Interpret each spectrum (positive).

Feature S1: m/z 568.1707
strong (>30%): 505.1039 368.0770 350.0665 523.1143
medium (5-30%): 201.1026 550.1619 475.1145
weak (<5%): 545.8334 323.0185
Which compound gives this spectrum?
Unknown. It comes off at 53.4 min.

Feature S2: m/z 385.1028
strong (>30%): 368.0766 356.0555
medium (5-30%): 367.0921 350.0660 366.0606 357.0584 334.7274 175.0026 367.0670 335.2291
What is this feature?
Not annotated. It comes off at 53.5 min.

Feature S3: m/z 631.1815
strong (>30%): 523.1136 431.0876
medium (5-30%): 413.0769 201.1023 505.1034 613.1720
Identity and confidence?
No annotation. It comes off at 53.5 min.

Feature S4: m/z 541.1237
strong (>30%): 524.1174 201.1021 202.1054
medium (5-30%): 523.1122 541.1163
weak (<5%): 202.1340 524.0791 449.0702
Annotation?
No confident match or formula. It comes off at 53.6 min.

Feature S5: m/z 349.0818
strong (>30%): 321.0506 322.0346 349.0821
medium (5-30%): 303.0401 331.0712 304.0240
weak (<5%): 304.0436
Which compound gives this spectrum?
Unassigned. It comes off at 53.7 min.

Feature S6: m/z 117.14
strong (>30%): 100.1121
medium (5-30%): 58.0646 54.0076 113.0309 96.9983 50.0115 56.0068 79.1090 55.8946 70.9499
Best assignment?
Small ions: 100.1121 C6H14N+, 58.0646 C3H8N+. It comes off at 53.8 min.

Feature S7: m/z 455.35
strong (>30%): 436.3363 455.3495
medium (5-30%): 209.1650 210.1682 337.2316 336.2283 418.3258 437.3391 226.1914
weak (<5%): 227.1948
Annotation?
Tentative composition C24H45N4O4+. What was isolated is the M+2 isotope of that ion. It comes off at 53.8 min.

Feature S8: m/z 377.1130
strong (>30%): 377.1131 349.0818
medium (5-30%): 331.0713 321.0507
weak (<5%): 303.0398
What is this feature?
Not annotated. It comes off at 53.8 min.

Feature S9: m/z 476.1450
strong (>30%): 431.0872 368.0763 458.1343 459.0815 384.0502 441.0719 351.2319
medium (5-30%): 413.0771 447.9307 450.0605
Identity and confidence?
Not annotated. It comes off at 53.9 min.

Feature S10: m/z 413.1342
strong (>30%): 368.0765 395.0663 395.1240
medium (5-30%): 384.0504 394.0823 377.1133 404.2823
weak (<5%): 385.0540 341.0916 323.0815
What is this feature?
Not annotated. It comes off at 53.9 min.

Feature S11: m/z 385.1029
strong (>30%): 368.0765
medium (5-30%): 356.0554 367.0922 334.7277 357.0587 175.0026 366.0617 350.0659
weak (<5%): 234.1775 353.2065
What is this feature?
No confident match or formula. It comes off at 54.0 min.

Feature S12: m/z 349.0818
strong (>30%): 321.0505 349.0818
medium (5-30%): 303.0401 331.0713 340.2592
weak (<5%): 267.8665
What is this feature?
Not annotated. It comes off at 54.1 min.

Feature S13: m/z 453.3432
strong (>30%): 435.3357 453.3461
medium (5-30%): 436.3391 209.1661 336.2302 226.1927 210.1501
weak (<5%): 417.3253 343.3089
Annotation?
No annotation. It comes off at 54.4 min.

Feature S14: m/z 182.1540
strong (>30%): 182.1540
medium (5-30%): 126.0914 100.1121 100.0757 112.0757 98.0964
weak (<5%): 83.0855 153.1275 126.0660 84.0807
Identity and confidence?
Small ions: 100.1121 C6H14N+, 98.0964 C6H12N+, 83.0855 C6H11+. It comes off at 54.4 min.

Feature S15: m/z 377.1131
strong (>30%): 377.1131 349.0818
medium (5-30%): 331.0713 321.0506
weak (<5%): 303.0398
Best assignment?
Unassigned. It comes off at 54.4 min.

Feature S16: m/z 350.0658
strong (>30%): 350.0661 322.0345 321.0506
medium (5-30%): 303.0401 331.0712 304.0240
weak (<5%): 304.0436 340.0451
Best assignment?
No annotation. It comes off at 54.5 min.

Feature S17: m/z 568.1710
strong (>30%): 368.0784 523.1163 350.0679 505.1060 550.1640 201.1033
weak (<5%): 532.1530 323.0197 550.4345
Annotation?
No annotation. It comes off at 54.8 min.

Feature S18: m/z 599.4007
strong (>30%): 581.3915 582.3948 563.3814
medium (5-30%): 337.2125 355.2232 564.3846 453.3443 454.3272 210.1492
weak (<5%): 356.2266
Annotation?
Unassigned. It comes off at 54.9 min.

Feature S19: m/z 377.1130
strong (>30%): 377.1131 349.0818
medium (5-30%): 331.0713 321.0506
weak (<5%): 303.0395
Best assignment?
Unknown. It comes off at 54.9 min.

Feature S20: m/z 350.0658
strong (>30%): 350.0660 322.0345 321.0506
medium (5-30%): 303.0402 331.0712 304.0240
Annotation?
No confident match or formula. It comes off at 55.0 min.

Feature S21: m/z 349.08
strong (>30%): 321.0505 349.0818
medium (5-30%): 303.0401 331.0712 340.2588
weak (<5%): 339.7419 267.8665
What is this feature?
No annotation. It comes off at 55.1 min.

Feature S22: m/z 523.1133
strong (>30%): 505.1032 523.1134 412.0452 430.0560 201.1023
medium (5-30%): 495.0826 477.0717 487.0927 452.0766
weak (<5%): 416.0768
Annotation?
Unassigned. It comes off at 55.2 min.

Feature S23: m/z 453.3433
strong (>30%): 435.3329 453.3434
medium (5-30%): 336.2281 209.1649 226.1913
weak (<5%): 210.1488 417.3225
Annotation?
No confident match or formula. It comes off at 55.2 min.

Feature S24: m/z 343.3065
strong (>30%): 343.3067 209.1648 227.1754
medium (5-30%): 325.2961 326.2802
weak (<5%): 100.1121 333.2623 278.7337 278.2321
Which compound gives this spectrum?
Unassigned. It comes off at 55.4 min.

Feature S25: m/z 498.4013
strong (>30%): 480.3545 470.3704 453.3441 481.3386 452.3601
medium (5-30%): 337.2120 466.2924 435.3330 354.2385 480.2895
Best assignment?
No annotation. It comes off at 55.6 min.

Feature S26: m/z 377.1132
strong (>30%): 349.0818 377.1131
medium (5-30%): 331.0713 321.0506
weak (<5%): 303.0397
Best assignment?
Unknown. It comes off at 55.6 min.

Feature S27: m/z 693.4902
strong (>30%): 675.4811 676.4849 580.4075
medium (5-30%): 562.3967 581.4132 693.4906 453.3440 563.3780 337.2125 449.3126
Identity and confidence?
No annotation. It comes off at 55.6 min.

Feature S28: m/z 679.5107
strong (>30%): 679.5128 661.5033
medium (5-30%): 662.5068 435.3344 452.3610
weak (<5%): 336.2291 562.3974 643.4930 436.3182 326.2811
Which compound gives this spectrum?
No annotation. It comes off at 55.8 min.

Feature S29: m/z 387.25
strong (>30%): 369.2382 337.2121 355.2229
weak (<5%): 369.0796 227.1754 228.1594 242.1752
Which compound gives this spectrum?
Unknown. It comes off at 55.8 min.

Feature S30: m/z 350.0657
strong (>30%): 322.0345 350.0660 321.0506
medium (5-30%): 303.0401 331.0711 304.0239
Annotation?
Unassigned. It comes off at 55.8 min.

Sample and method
Source given for the study: environmental samples
Instrument: LTQ Orbitrap Velos Pro
This injection: time: day 14; microcosm type: abiotic; material: stream water; health: hydraulic fracturing impacted; setting: Alex Branch stream; treatment: DBNPA biocide
Dataset: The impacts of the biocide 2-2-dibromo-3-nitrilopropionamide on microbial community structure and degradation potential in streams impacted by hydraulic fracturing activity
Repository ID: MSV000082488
